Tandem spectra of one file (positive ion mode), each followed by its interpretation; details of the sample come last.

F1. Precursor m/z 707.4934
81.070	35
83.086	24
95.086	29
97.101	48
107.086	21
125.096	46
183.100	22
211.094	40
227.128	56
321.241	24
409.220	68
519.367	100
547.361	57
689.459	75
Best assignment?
Low-mass fragments fit 107.086 C8H11+, 97.101 C7H13+, 95.086 C7H11+, 83.086 C6H11+, 81.070 C6H9+. It comes off at 427 s.

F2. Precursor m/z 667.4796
79.055	21	C6H7+
81.070	37	C6H9+
83.086	25	C6H11+
95.086	28	C7H11+
97.101	73	C7H13+
107.086	33	C8H11+
109.101	23	C8H13+
125.096	100
189.112	66	C9H17O4+
227.128	44	C12H19O4+
369.228	36	C20H33O6+
387.238	34	C20H35O7+
507.369	20	C30H51O6+
649.469	20	C38H65O8+ loss of H2O
Best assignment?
Tentative composition C38H67O9+. (p = 0.57). It comes off at 428 s.

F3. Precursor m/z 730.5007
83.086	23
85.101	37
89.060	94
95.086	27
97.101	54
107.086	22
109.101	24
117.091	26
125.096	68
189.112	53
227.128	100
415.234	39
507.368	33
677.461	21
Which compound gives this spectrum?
Candidate ion formulas, none certain: C39H73NO9P+ 0.30. Low-mass fragments fit 117.091 C6H13O2+, 109.101 C8H13+, 107.086 C8H11+, 97.101 C7H13+, 95.086 C7H11+, 89.060 C4H9O2+, 85.101 C6H13+, 83.086 C6H11+. It comes off at 428 s.

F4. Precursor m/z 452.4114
85.101	71	C6H13+
87.044	10	C4H7O2+
89.060	100
97.101	13	C7H13+
99.117	10	C7H15+
111.117	10	C8H15+
117.091	9	C6H13O2+
133.086	37
213.222	9	C14H29O+
239.149	15
257.247	8	C16H33O2+
301.274	14	C18H37O3+
407.337	19
435.368	9
What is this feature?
Tentative composition C28H54NO3+. (p = 0.67). It comes off at 430 s.

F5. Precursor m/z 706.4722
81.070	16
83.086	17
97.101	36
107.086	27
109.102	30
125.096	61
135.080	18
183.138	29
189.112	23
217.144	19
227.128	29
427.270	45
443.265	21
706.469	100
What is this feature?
Candidate ion formulas, none certain: C36H68NO12+ 0.19. Low-mass fragments fit 109.102 C8H13+, 107.086 C8H11+, 97.101 C7H13+, 83.086 C6H11+, 81.070 C6H9+. It comes off at 432 s.

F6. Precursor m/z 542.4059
81.070	35	C6H9+
93.070	21	C7H9+
95.086	35	C7H11+
107.086	21	C8H11+
109.101	86	C8H13+
121.101	18
135.117	20	C10H15+
173.118	23	C9H17O3+
183.138	19	C11H19O2+
209.118	23	C12H17O3+
229.144	66	C12H21O4+
279.232	26	C18H31O2+
353.270	23	C21H37O4+
507.368	100	C30H51O6+ loss of H2O + NH3
Identity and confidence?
Tentative composition C30H56NO7+. This ion alone may not settle the call. (p = 0.88). It comes off at 433 s.

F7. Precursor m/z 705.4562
81.070	3	C6H9+
83.086	3	C6H11+
95.086	4	C7H11+
97.101	5	C7H13+
107.086	3	C8H11+
125.096	6
189.113	3	C9H17O4+
211.094	4	C9H16NaO4+
227.128	5	C12H19O4+
319.225	17	C18H32NaO3+
409.220	9	C20H34NaO7+
517.350	16	C29H50NaO6+
545.346	9	C30H50NaO7+
705.456	100	precursor
What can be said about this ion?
Tentative composition C38H66NaO10+. (p = 0.59). It comes off at 435 s.

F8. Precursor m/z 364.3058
85.101	22	C6H13+
89.060	100
97.101	2
99.117	3
107.070	5	C4H11O3+
111.117	2
133.086	22
151.097	56	C6H15O4+
179.092	6	C7H15O5+
234.081	2
257.248	2
319.284	21	C18H39O4+ loss of CH3NO
323.254	2
347.280	6	C19H39O5+ loss of NH3
What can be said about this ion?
Tentatively 2-[2-(2-dodecoxyethoxy)ethoxy]ethyl formate, CCCCCCCCCCCCOCCOCCOCCOC=O or a related isomer (C19H38O5, [M+NH4]+). (p = 0.60). It comes off at 436 s.
Possible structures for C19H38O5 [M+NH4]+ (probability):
2-[2-(2-dodecoxyethoxy)ethoxy]ethyl formate, CCCCCCCCCCCCOCCOCCOCCOC=O, p=0.60
not listed, p=0.40

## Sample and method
Source given for the study: Homo sapiens
Instrument: Q Exactive
Material: surface swab
Setting: house
Extract: ethanol
Data set: Homechem LCMS data
